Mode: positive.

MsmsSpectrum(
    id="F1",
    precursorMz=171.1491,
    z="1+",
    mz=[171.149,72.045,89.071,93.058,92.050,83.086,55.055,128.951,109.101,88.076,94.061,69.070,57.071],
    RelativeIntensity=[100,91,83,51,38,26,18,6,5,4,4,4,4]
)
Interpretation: Fragments: 92.050 C6H6N+, 89.071 C3H9N2O+, 83.086 C6H11+, 72.045 C3H6NO+. Likely formula C9H18N2O ([M+H]+, ion C9H19N2O+). (p = 0.89). tR 3.3 min.
Ranked candidates for C9H18N2O [M+H]+: 3-Cyclohexyl-1,1-dimethylurea, CN(C)C(=O)NC1CCCCC1 0.36; other 0.64

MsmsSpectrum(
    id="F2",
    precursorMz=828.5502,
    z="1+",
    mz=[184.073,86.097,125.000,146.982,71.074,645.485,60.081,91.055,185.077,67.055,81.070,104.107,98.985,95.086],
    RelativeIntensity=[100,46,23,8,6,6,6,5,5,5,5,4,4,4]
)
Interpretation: Assigned ions: 146.982 C2H5NaO4P+, 86.097 C5H12N+. Ion formula probably C46H80NNaO8P+. Likely class: Glycerophospholipids. (p = 0.85). tR 3.3 min.

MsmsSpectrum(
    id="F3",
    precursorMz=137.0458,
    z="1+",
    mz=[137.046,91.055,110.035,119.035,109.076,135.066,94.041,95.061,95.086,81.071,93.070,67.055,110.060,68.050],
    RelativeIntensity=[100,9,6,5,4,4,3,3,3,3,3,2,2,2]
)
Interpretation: Precursor loses H2O to 119.035, HCN to 110.035, HNCO to 94.041. Likely formula C5H4N4O ([M+H]+, ion C5H5N4O+). tR 3.2 min.

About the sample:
Species: Mus musculus
MS platform: Q Exactive
Run details: material: heart slices; extract: methanol-water (1:1); latitude and longitude as deposited: 35.19 N, 97.44 W; method: C8 column, positive mode, Q Exactive
Study: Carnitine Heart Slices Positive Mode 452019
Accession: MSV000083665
